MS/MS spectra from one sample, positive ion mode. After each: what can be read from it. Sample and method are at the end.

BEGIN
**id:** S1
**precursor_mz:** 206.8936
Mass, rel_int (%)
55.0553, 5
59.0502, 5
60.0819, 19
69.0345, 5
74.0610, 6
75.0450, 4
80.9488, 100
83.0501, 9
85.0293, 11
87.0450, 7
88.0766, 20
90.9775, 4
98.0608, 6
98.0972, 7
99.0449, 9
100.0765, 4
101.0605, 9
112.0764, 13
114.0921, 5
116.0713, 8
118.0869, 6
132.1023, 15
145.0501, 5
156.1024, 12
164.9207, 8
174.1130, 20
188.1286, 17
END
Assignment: Likely salt cluster ion: CHO2Cl2Na4+. (p = 0.92). It comes off at 63 s.

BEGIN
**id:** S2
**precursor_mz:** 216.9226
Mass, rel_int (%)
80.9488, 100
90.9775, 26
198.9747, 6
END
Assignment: Likely salt cluster ion: C2O2ClF3Na3+. (p = 0.97). It comes off at 61 s.

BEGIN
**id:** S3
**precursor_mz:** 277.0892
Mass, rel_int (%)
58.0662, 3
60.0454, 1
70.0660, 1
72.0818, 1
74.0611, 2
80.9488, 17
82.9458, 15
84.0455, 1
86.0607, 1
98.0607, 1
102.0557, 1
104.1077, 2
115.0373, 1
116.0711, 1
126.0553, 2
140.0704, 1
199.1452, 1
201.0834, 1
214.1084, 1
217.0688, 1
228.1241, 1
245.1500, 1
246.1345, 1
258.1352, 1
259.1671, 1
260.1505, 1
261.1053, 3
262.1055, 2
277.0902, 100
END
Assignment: Fragments with one fitting formula: 126.0553 C6H8NO2+, 72.0818 C4H10N+, 70.0660 C4H8N+. It comes off at 62 s.

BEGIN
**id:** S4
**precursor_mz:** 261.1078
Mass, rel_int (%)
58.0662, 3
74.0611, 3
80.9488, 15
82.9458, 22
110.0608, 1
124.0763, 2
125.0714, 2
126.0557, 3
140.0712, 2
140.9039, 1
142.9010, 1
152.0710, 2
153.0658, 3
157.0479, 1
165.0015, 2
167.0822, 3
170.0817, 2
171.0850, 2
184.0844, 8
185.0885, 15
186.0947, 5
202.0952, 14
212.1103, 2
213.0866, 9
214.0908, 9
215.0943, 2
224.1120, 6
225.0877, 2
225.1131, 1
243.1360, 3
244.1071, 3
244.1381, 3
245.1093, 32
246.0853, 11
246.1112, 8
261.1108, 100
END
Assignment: The ion is C10H17N2O6+. A better scan would help confirm this. It comes off at 63 s.

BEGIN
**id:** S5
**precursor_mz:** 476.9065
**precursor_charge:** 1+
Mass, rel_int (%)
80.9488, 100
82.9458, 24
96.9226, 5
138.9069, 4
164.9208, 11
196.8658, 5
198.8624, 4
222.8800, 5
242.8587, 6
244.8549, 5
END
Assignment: Likely inorganic or metal-containing ion. (p = 0.80). It comes off at 60 s.

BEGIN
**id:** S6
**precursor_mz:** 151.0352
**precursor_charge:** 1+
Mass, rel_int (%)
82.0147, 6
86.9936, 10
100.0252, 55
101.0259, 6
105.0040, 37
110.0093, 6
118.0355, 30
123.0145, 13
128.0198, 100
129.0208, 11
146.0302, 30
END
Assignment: Likely magnesium adduct ion: MgC5H7N2O2+. (p = 0.79). It comes off at 62 s.

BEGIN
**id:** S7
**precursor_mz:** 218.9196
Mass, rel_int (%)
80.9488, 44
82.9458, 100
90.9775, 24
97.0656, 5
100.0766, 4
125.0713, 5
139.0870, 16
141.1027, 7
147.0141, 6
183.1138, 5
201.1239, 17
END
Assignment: Unknown. It comes off at 61 s.

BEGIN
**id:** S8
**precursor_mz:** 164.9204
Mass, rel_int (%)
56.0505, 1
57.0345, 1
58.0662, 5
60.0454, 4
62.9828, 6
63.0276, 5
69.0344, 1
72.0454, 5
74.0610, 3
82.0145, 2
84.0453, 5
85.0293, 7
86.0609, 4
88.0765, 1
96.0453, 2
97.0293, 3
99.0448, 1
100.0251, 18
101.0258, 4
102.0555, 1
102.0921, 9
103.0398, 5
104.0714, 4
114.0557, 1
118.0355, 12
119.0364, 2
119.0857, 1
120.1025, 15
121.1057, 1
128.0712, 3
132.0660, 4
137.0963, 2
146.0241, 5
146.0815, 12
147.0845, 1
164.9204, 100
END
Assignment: No confident match or formula. It comes off at 62 s.

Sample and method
Listed for the study as a whole: Synechococcus, environmental samples
Mass spectrometer: Q Exactive
Method: Pos mode, MS2
Material: marine DOM
Study: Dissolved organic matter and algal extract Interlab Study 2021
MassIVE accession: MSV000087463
